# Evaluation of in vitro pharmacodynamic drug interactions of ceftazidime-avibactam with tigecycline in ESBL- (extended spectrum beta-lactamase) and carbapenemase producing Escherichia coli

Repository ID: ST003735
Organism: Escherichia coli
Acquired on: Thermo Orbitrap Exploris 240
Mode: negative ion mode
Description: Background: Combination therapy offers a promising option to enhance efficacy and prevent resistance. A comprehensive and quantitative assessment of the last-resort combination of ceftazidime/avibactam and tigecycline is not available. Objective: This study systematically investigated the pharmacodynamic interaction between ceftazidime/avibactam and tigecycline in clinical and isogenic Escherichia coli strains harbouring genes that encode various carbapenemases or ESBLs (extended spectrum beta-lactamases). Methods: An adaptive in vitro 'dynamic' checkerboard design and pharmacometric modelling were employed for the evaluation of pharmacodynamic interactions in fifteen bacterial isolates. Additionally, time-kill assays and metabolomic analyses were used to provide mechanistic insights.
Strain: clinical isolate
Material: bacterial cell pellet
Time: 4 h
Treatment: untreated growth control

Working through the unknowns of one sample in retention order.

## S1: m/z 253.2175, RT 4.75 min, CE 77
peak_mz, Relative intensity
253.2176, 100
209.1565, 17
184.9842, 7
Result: The ion is C16H29O2-. A better scan would help confirm this.

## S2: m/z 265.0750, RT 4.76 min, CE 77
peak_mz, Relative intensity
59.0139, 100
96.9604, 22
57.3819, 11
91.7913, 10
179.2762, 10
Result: Likely formula C10H18O6S ([M-H]-, ion C10H17O6S-). A better scan would help confirm this.
Assigned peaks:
m/z 59.0139 C2H3O2-
m/z 96.9604 HO4S-

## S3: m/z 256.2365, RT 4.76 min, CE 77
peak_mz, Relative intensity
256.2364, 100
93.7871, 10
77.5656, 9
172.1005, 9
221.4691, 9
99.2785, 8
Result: Ion formula probably C16H31O2-. What was isolated is the M+1 isotope of that ion.

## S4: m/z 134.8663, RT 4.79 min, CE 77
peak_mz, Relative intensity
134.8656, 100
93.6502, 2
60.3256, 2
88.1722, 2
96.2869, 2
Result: Reads as inorganic or metal-containing ion. A better scan would help confirm this.

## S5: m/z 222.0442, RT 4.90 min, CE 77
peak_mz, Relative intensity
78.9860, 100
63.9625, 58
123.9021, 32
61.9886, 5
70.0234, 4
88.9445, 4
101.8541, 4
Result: Ion formula probably C7H12NO5S-.
Structure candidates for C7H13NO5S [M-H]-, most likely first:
N-acetyl-methionine sulfone, CC(=O)NC(CCS(C)(=O)=O)C(=O)O: 0.14
CS(=O)(=O)NC1COC2C(O)COC12: 0.04
something else: 0.82
Assigned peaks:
m/z 78.9860 CH3O2S-

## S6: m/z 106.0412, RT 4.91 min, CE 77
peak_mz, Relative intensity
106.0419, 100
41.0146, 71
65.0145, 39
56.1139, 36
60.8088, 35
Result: Likely formula C5H5N3 ([M-H]-, ion C5H4N3-).
Structure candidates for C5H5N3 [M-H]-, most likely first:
5-ethynyl-1H-imidazol-2-amine, C#Cc1cnc(N)[nH]1: 0.11
CC(CC#N)=NC#N (in silico): 0.04
something else: 0.85
Assigned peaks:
m/z 65.0145 C3HN2- (loss of C2H3N)
m/z 106.0419 precursor

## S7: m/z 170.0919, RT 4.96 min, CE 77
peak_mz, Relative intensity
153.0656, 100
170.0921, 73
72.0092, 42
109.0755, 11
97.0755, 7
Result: Mass differences fit NH3 to 153.0656.

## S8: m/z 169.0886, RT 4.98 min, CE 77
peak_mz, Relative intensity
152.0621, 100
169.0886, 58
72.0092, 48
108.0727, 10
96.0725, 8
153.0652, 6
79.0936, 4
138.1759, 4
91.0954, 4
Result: Mass differences fit NH3 to 152.0621.
